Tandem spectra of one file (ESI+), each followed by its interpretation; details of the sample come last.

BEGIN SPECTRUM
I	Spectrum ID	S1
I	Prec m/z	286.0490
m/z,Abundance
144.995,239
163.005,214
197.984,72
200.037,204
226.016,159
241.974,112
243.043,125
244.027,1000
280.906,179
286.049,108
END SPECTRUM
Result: Probably not a sample metabolite as such: iron adduct ion, FeC9H16N3O4+. CE 20.

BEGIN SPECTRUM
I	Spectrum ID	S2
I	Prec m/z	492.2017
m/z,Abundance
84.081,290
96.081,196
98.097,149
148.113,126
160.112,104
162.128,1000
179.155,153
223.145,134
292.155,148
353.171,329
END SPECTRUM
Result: Small ions: 162.128 C11H16N+, 160.112 C11H14N+, 148.113 C10H14N+, 98.097 C6H12N+, 96.081 C6H10N+, 84.081 C5H10N+. Candidate ion formulas, none certain: C20H34N3O9S+ (score 0.18, explains 100%). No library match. CE 40.

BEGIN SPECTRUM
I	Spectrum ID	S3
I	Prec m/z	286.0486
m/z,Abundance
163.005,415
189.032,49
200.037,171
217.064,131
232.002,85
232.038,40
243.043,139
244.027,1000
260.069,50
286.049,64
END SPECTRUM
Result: Probably not a sample metabolite as such: iron adduct ion, FeC9H16N3O4+. CE 20.

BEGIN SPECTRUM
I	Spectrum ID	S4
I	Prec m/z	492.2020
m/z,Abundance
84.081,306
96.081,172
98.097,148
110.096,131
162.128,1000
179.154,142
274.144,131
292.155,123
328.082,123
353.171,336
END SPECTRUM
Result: Small ions: 162.128 C11H16N+, 110.096 C7H12N+, 98.097 C6H12N+, 96.081 C6H10N+, 84.081 C5H10N+. Formula: undetermined. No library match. CE 40.

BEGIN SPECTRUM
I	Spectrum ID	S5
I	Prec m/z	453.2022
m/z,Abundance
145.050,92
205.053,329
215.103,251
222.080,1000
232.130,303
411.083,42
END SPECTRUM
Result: Small ions: 145.050 C6H9O4+. Candidate ion formulas, none certain: C17H33N4O8S+ (score 0.09, explains 62%). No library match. CE 20.

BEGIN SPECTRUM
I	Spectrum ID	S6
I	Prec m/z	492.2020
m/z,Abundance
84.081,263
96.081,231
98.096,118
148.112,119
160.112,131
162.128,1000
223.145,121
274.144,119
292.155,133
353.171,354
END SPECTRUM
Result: Small ions: 162.128 C11H16N+, 160.112 C11H14N+, 148.112 C10H14N+, 98.096 C6H12N+, 96.081 C6H10N+, 84.081 C5H10N+. Formula: undetermined. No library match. CE 40.

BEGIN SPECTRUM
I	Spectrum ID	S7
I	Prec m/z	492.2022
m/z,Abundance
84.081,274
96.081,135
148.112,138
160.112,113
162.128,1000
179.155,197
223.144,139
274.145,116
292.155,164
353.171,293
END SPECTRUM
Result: Small ions: 162.128 C11H16N+, 160.112 C11H14N+, 148.112 C10H14N+, 96.081 C6H10N+, 84.081 C5H10N+. Formula: undetermined. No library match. CE 40.

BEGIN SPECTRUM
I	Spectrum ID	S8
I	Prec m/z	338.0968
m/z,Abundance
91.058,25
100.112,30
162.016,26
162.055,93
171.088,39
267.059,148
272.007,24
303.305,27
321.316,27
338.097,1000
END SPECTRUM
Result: Tentative composition C18H16N3O2S+. A better scan would help confirm this. CE 20.

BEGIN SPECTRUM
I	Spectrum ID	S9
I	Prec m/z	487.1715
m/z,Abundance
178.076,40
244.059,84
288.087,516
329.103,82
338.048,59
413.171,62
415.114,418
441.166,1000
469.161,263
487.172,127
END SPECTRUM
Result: Precursor loses H2O to 469.161, CH2O2 to 441.166. Formula: undetermined. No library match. CE 20.

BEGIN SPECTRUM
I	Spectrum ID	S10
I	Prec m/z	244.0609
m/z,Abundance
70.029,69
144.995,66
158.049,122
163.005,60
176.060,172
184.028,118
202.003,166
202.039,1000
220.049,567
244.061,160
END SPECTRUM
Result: Tentative composition C8H15NNaO4S+. Another ion of the same compound would help confirm this. Some main peaks are unassigned, so the spectrum may be mixed. CE 20.

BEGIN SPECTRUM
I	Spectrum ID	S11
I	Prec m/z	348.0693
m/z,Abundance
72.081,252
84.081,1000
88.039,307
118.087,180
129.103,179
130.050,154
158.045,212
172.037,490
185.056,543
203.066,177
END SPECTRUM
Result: Likely formula C14H15NO8 ([M+Na]+, ion C14H15NNaO8+). CE 30.
Fragment ions: 72.081 C4H10N+; 84.081 C5H10N+; 88.039 C3H6NO2+; 130.050 C5H8NO3+; 158.045 C6H8NO4+; 172.037 C8H7NNaO2+

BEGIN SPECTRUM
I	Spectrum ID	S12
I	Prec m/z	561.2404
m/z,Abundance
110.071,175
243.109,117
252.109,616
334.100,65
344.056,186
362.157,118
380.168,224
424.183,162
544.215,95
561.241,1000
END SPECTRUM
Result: Small ions: 110.071 C5H8N3+. Formula: undetermined. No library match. CE 20.

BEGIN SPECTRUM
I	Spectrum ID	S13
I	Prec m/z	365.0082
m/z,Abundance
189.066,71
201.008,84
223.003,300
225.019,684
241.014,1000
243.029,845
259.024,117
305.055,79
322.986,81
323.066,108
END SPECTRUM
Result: Reads as metal adduct ion. CE 25.

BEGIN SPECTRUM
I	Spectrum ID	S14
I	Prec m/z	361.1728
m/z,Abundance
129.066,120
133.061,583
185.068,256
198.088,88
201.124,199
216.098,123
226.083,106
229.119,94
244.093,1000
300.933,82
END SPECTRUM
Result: Tentatively Asp-Gln-Val, CC(C)C(NC(=O)C(CCC(N)=O)NC(=O)C(N)CC(=O)O)C(=O)O or a related isomer (C14H24N4O7, [M+H]+). CE 20.
Chance of each structure for C14H24N4O7 [M+H]+: Asp-Gln-Val, CC(C)C(NC(=O)C(CCC(N)=O)NC(=O)C(N)CC(=O)O)C(=O)O (34%); Gln-Asp-Val, CC(C)C(NC(=O)C(CC(=O)O)NC(=O)C(N)CCC(N)=O)C(=O)O (3%); other (63%)
Fragment ions: 129.066 C5H9N2O2+; 133.061 C4H9N2O3+; 185.068 C6H9N4O3+; 198.088 C8H12N3O3+; 201.124 C9H17N2O3+; 216.098 C8H14N3O4+; 226.083 C9H12N3O4+; 229.119 C10H17N2O4+; 244.093 C9H14N3O5+

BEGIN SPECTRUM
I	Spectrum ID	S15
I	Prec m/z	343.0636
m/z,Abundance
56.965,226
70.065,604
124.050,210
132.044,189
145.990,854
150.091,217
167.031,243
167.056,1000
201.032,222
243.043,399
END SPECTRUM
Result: Precursor loses C6H8O6 to 167.031. Small ions: 167.056 C6H7N4O2+, 132.044 C8H6NO+, 124.050 C5H6N3O+, 70.065 C4H8N+. Formula: undetermined. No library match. CE 50.

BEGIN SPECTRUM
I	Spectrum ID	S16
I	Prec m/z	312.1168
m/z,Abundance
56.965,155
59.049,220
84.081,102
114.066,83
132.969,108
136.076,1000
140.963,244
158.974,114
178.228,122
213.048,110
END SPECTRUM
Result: Tentative composition C17H18N3OS+. CE 50.
Fragment ions: 59.049 C3H7O+; 84.081 C5H10N+; 114.066 C4H8N3O+; 136.076 C8H10NO+; 213.048 C12H9N2S+ (loss of C5H9NO)

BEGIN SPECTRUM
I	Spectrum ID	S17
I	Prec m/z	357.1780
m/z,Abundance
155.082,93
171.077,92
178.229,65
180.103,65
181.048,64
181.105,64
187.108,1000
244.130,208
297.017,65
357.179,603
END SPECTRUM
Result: Tentative composition C15H25N4O6+. CE 20.
Chance of each structure for C15H24N4O6 [M+H]+: CC(=O)NC(C)C(=O)NCC(=O)N1CCCC1C(=O)NC(C)C(=O)O (in silico) (11%); other (89%)
Fragment ions: 155.082 C7H11N2O2+; 171.077 C7H11N2O3+; 180.103 C10H14NO2+; 187.108 C8H15N2O3+; 244.130 C10H18N3O4+; 357.179 C15H25N4O6+ (precursor)

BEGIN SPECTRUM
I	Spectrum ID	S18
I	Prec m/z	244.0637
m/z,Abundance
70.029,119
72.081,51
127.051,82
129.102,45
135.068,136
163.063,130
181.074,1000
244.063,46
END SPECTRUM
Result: Candidate ion formulas, none certain: C10H14NO4S+ (score 0.83, explains 57%). The first would be C10H13NO4S as [M+H]+. Under C10H14NO4S+: main product ions: 72.081 C4H10N+, 70.029 C3H4NO+. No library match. CE 20.

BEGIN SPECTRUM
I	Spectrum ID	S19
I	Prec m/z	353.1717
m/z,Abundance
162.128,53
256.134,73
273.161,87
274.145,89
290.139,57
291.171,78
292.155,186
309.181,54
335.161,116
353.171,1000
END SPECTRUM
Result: Likely formula C17H24N2O6 ([M+H]+, ion C17H25N2O6+). CE 20.
Fragment ions: 162.128 C11H16N+; 256.134 C16H18NO2+ (loss of CH7NO4); 273.161 C16H21N2O2+ (loss of CH4O4); 274.145 C16H20NO3+ (loss of CH5NO3); 290.139 C16H20NO4+ (loss of CH5NO2); 291.171 C16H23N2O3+ (loss of CH2O3); 292.155 C16H22NO4+ (loss of CH3NO2); 309.181 C16H25N2O4+ (loss of CO2); 335.161 C17H23N2O5+ (loss of H2O); 353.171 C17H25N2O6+ (precursor)

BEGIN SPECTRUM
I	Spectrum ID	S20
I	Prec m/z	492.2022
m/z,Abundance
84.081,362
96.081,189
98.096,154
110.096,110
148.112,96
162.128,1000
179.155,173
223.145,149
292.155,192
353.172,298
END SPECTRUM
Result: Small ions: 162.128 C11H16N+, 148.112 C10H14N+, 110.096 C7H12N+, 98.096 C6H12N+, 96.081 C6H10N+, 84.081 C5H10N+. Formula: undetermined. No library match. CE 40.

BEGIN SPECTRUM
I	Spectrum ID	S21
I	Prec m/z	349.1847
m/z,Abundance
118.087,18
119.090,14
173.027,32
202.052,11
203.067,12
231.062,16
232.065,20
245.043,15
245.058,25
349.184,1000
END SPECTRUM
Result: Small ions: 118.087 C5H12NO2+. Formula: undetermined. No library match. CE 20.

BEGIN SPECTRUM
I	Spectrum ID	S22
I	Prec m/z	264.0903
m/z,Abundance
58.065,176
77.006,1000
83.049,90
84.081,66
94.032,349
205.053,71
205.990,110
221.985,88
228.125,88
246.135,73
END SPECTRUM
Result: Candidate ion formulas, none certain: C10H18NO5S+ (score 0.56, explains 56%). The first would be C10H17NO5S as [M+H]+. Under C10H18NO5S+: peaks explained: 205.053 C8H13O4S+, 94.032 C2H8NOS+, 84.081 C5H10N+, 83.049 C5H7O+, 77.006 C2H5OS+, 58.065 C3H8N+. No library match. CE 30.

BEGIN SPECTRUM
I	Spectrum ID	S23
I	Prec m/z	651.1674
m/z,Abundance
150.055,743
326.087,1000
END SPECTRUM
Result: Tentative composition C28H31N2O16+. CE 30.
Fragment ions: 150.055 C8H8NO2+; 326.087 C14H16NO8+

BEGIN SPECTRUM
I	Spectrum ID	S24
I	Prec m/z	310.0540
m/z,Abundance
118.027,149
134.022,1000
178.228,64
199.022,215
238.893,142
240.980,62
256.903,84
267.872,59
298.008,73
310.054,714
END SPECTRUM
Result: Likely formula C11H13NO8 ([M+Na]+, ion C11H13NNaO8+). A better scan would help confirm this. CE 20.
Fragment ions: 118.027 C5H5NNaO+; 134.022 C5H5NNaO2+; 199.022 C6H8NaO6+; 310.054 C11H13NNaO8+ (precursor)

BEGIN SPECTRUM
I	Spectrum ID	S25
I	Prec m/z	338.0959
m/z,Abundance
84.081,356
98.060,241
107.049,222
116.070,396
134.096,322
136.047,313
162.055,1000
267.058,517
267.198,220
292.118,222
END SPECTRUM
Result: Tentative composition C18H16N3O2S+. A better scan would help confirm this. CE 40.

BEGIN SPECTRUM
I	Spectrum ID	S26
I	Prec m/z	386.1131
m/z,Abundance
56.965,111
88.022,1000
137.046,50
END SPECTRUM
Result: [M+H]+ of C14H19N5O6S; best candidate, uncertain: NC(CCSCC1OC(n2cnc3c(O)ncnc32)C(O)C1O)C(=O)O. Likely class: 5'-deoxyribonucleosides. CE 80.
Chance of each structure for C14H19N5O6S [M+H]+: NC(CCSCC1OC(n2cnc3c(O)ncnc32)C(O)C1O)C(=O)O (57%); other (43%)
Fragment ions: 88.022 C3H6NS+; 137.046 C5H5N4O+

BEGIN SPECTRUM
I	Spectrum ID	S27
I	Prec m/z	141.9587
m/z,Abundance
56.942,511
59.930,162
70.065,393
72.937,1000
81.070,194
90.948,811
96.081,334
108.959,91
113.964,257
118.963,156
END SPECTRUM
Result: Reads as inorganic or metal-containing ion. CE 40.

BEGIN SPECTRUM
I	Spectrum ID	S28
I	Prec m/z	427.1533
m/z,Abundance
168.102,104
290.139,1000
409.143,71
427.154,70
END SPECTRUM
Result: Small ions: 168.102 C9H14NO2+. Candidate ion formulas, none certain: C19H27N2O7S+ (score 0.49, explains 95%). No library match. CE 20.

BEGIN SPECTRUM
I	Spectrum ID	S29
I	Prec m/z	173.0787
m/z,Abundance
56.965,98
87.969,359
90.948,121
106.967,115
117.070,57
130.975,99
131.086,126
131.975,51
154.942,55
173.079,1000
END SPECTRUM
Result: Formula: undetermined. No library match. CE 30.

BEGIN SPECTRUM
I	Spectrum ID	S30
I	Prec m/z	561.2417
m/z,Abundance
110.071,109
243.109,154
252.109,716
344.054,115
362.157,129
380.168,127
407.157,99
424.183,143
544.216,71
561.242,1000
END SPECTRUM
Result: Small ions: 110.071 C5H8N3+. Formula: undetermined. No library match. CE 20.

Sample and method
Organism listed for the study: Homo sapiens
Data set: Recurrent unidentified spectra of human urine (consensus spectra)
